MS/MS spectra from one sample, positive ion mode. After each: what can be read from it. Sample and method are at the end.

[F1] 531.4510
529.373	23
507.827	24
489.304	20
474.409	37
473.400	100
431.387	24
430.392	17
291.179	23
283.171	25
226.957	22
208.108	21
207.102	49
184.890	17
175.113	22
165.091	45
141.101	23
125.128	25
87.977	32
Tentative composition C33H59N2O3+. This ion alone may not settle the call. (p = 0.66). Elutes at 568 s.
Peak assignments: 141.101 C7H13N2O+ | 165.091 C10H13O2+ | 207.102 C12H15O3+ | 283.171 C19H23O2+ | 431.387 C29H51O2+ | 473.400 C31H53O3+ (C2H6N2 lost)

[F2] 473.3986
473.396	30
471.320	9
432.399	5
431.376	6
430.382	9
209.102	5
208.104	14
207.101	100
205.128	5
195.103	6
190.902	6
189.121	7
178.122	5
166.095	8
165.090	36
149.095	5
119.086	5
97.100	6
[M+H]+ of C31H52O3; a weak lead is alpha-TOCHOPHERYL ACETATE, CC(=O)Oc1c(C)c(C)c2c(c1C)CCC(C)(CCCC(C)CCCC(C)CCCC(C)C)O2 or something close to it. This scan alone may not settle the call. (p = 0.58). Elutes at 569 s.
Peak assignments: 97.100 C7H13+ | 119.086 C9H11+ | 149.095 C10H13O+ | 165.090 C10H13O2+ | 207.101 C12H15O3+ | 473.396 C31H53O3+ precursor
Chance of each structure for C31H52O3 [M+H]+: alpha-TOCHOPHERYL ACETATE, CC(=O)Oc1c(C)c(C)c2c(c1C)CCC(C)(CCCC(C)CCCC(C)CCCC(C)C)O2, p=0.58 | not listed, p=0.42

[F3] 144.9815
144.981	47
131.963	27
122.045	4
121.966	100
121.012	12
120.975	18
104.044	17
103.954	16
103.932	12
Likely inorganic or metal-containing ion. (p = 0.80). Elutes at 570 s.

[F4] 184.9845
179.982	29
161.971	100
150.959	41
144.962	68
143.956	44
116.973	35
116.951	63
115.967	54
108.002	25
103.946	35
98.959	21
Likely inorganic or metal-containing ion. This scan alone may not settle the call. (p = 0.77). Elutes at 571 s.

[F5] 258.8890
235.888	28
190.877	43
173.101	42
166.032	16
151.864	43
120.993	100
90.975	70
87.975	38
Likely inorganic or metal-containing ion. This scan alone may not settle the call. (p = 0.76). Elutes at 575 s.

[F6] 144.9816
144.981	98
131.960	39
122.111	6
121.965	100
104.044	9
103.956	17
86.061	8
Likely inorganic or metal-containing ion. (p = 0.80). Elutes at 577 s.

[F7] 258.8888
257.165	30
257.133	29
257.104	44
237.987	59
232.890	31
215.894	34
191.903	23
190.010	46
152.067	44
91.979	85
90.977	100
Likely inorganic or metal-containing ion. This scan alone may not settle the call. (p = 0.76). Elutes at 577 s.

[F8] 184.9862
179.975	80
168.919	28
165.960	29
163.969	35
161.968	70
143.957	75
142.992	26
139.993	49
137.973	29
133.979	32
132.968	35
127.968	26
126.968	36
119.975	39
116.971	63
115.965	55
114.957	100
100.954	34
Likely inorganic or metal-containing ion. This scan alone may not settle the call. (p = 0.77). Elutes at 578 s.

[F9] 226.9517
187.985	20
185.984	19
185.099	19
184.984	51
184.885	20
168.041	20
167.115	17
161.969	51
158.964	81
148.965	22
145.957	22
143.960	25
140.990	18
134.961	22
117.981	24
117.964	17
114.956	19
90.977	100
Likely inorganic or metal-containing ion. (p = 0.80). Elutes at 580 s.

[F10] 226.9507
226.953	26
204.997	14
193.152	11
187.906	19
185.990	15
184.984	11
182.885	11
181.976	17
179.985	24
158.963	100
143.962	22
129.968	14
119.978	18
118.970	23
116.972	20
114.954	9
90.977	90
Likely inorganic or metal-containing ion. This scan alone may not settle the call. (p = 0.78). Elutes at 581 s.

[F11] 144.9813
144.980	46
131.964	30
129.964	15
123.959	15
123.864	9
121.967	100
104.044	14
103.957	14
Likely inorganic or metal-containing ion. (p = 0.80). Elutes at 587 s.

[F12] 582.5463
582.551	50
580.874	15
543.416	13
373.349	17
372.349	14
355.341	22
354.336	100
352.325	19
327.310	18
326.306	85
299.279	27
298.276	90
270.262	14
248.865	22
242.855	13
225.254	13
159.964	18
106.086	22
Tentative composition C36H72NO4+. Elutes at 587 s.

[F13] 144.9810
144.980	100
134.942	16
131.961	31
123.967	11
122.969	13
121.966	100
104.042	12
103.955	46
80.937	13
Likely inorganic or metal-containing ion. (p = 0.80). Elutes at 588 s.

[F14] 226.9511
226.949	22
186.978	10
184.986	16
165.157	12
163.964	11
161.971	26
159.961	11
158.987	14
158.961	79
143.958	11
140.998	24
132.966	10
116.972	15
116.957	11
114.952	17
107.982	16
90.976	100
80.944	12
Likely inorganic or metal-containing ion. This scan alone may not settle the call. (p = 0.78). Elutes at 589 s.

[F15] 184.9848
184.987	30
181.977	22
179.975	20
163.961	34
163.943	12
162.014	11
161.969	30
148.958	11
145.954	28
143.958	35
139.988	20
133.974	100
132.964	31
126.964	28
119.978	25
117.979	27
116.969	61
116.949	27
Likely inorganic or metal-containing ion. This scan alone may not settle the call. (p = 0.78). Elutes at 589 s.

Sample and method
Species named by the depositors: Homo sapiens
Mass spectrometer: maXis
Study design: Personal beauty products brought in by volunteers were analysed by LC-MS/MS to catalogue ingredients that later appear on skin. The products were sampled before the study (T0) and when volunteers returned to their normal routine (weeks 7-9). Each run is one product from one volunteer.
Run details: method: UPLC-Q-TOF maXis positive mode; material: personal beauty product
Dataset: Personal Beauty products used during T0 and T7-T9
